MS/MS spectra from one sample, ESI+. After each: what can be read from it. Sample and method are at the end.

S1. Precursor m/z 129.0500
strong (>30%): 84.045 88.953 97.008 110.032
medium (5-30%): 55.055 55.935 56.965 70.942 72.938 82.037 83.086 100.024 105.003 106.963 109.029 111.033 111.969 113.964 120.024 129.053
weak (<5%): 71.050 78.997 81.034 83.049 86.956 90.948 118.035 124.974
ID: By mass alone: 55.055 C4H7+. Elutes at 0.4 min.

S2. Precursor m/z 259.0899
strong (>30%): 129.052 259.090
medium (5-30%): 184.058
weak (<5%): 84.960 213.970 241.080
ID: Tentative formulas, best first: C8H16N2NaO6+ (score 0.44, explains 71%). Elutes at 0.4 min.

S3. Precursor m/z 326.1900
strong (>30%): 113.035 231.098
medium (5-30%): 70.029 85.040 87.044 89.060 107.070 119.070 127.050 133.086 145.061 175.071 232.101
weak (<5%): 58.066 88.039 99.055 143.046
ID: By mass alone: 127.050 C5H7N2O2+, 119.070 C5H11O3+, 113.035 C4H5N2O2+, 107.070 C4H11O3+, 89.060 C4H9O2+, 87.044 C4H7O2+, 85.040 C3H5N2O+, 70.029 C3H4NO+. Possible markers: 89.060 (polyethylene glycol unit). Elutes at 0.4 min.

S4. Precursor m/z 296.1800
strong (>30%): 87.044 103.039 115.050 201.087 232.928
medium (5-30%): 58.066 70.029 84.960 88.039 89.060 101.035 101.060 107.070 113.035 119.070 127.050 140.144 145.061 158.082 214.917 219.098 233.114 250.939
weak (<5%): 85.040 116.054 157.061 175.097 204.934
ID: By mass alone: 140.144 C9H18N+, 119.070 C5H11O3+, 107.070 C4H11O3+, 103.039 C4H7O3+, 89.060 C4H9O2+, 88.039 C3H6NO2+, 87.044 C4H7O2+, 70.029 C3H4NO+, 58.066 C3H8N+. Possible markers: 89.060 (polyethylene glycol unit). Elutes at 0.5 min.

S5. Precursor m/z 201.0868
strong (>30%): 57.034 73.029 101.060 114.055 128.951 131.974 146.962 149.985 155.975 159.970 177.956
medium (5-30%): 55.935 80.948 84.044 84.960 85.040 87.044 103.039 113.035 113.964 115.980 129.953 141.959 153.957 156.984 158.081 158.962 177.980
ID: Likely formula C8H12N2O4 ([M+H]+, ion C8H13N2O4+). Much of the strong signal is not assigned to this ion. Elutes at 0.5 min.

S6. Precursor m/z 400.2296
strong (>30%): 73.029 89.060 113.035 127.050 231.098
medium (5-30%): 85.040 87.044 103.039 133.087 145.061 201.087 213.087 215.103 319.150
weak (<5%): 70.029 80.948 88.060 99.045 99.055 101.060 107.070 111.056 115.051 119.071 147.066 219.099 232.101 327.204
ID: By mass alone: 133.087 C6H13O3+, 127.050 C5H7N2O2+, 113.035 C4H5N2O2+, 103.039 C4H7O3+, 89.060 C4H9O2+, 87.044 C4H7O2+, 85.040 C3H5N2O+, 73.029 C3H5O2+. Possible markers: 89.060 (polyethylene glycol unit). Elutes at 0.5 min.

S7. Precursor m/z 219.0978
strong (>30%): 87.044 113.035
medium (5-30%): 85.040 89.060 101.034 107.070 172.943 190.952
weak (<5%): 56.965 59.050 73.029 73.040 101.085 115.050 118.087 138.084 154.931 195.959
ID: Tentative composition C8H15N2O5+. Estimated probability 0.73. Elutes at 0.5 min.
Assigned peaks: m/z 59.050 C3H7O+; m/z 85.040 C3H5N2O+; m/z 87.044 C4H7O2+; m/z 89.060 C4H9O2+; m/z 101.034 C3H5N2O2+; m/z 107.070 C4H11O3+; m/z 113.035 C4H5N2O2+

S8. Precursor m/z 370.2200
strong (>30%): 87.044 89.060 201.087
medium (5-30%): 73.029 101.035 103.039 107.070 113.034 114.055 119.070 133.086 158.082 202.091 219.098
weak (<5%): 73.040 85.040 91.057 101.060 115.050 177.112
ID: By mass alone: 158.082 C7H12NO3+, 119.070 C5H11O3+, 114.055 C5H8NO2+, 113.034 C4H5N2O2+, 107.070 C4H11O3+, 103.039 C4H7O3+, 101.035 C3H5N2O2+, 89.060 C4H9O2+, 87.044 C4H7O2+, 73.029 C3H5O2+. Possible markers: 89.060 (polyethylene glycol unit). Elutes at 0.5 min.

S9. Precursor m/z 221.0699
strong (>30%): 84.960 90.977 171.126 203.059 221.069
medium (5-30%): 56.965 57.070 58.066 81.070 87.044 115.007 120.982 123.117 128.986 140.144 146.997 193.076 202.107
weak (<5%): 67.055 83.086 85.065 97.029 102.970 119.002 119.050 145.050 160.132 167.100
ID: Probably not a sample metabolite as such: calcium adduct ion, CaC7H17O5+. A better scan would help confirm this. Estimated probability 0.72. Elutes at 1.1 min.

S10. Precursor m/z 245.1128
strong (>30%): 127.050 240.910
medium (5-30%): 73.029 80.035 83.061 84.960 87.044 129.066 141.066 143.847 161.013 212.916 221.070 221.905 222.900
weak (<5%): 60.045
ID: Tentative composition C10H17N2O5+. A better scan would help confirm this. Estimated probability 0.71. Elutes at 1.1 min.
Assigned peaks: m/z 60.045 C2H6NO+; m/z 73.029 C3H5O2+; m/z 80.035 CH6NO3+; m/z 83.061 C4H7N2+; m/z 87.044 C4H7O2+; m/z 127.050 C5H7N2O2+; m/z 129.066 C5H9N2O2+; m/z 141.066 C6H9N2O2+

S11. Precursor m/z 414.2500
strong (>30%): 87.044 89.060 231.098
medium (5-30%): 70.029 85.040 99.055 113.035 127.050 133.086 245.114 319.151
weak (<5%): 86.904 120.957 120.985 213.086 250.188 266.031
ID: By mass alone: 127.050 C5H7N2O2+, 99.055 C4H7N2O+, 89.060 C4H9O2+, 87.044 C4H7O2+, 85.040 C3H5N2O+, 70.029 C3H4NO+. Possible markers: 89.060 (polyethylene glycol unit). Elutes at 1.2 min.

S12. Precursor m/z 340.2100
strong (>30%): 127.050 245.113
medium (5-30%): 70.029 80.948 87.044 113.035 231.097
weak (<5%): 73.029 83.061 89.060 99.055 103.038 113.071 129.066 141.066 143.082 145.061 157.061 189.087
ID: By mass alone: 127.050 C5H7N2O2+, 113.035 C4H5N2O2+, 87.044 C4H7O2+, 70.029 C3H4NO+. Elutes at 1.2 min.

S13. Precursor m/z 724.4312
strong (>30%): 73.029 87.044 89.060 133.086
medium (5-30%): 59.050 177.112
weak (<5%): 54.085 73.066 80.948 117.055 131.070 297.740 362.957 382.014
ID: Likely formula C31H62O17 ([M+NH4]+, ion C31H66NO17+). Estimated probability 0.81. Elutes at 2.4 min.
Assigned peaks: m/z 59.050 C3H7O+; m/z 73.029 C3H5O2+; m/z 87.044 C4H7O2+; m/z 89.060 C4H9O2+; m/z 117.055 C5H9O3+; m/z 133.086 C6H13O3+; m/z 177.112 C8H17O4+
Chance of each structure for C31H62O17 [M+NH4]+: O=C(O)CCOCCOCCOCCOCCOCCOCCOCCOCCOCCOCCOCCOCCOCCOCCO 0.15; O=COCCOCCOCCOCCOCCOCCOCCOCCOCCOCCOCCOCCOCCOCCOCCO (in silico) 0.10; COC(=O)COCCOCCOCCOCCOCCOCCOCCOCCOCCOCCOCCOCCOCCOCCO 0.08; other 0.67

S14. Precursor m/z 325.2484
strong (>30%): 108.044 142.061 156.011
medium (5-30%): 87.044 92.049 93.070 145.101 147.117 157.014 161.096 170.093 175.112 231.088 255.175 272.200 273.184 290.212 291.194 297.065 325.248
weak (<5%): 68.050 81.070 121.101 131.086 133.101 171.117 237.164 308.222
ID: Mass differences fit H2O + NH3 to 290.212. By mass alone: 147.117 C11H15+, 145.101 C11H13+, 93.070 C7H9+, 92.049 C6H6N+, 87.044 C4H7O2+. Elutes at 2.9 min.

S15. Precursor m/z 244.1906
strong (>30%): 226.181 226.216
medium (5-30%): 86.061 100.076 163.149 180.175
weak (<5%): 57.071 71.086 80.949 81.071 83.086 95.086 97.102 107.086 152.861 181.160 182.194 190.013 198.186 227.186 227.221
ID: Likely formula C13H25NO3 ([M+H]+, ion C13H26NO3+). Estimated probability 0.97. Elutes at 3.0 min.
Assigned peaks: m/z 86.061 C4H8NO+; m/z 100.076 C5H10NO+; m/z 180.175 C12H22N+ (loss of CH2O2 + H2O); m/z 226.181 C13H24NO2+ (loss of H2O)
Chance of each structure for C13H25NO3 [M+H]+: 13-amino-13-oxotridecanoic acid, NC(=O)CCCCCCCCCCCC(=O)O (in silico) 0.09; N-Undecanoylglycine, CCCCCCCCCCC(=O)NCC(=O)O 0.05; other 0.86

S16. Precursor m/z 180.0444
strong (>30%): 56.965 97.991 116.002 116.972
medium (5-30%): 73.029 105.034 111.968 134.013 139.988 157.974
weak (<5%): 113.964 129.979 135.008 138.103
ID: Probably not a sample metabolite as such: calcium adduct ion, CaC6H10N3O+. Estimated probability 0.52. Elutes at 4.0 min.

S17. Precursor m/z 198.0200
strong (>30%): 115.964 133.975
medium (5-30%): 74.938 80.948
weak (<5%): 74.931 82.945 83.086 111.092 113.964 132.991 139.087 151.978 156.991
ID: Reads as inorganic or metal-containing ion. Estimated probability 0.80. Elutes at 5.2 min.

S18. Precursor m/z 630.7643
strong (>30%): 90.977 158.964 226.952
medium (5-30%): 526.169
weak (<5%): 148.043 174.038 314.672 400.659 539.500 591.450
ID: Reads as inorganic or metal-containing ion. Estimated probability 0.80. Elutes at 7.3 min.

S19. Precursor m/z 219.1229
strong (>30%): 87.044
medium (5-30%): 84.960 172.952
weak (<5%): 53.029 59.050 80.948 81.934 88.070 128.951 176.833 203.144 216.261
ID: By mass alone: 87.044 C4H7O2+. Tentative formulas, best first: C10H19O5+ (score 0.27, explains 37%). Elutes at 9.1 min.

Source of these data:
Mass spectrometer: Q Exactive
Run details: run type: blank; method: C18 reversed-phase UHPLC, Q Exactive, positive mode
Dataset: EMP 500 Metabolomics
Keywords: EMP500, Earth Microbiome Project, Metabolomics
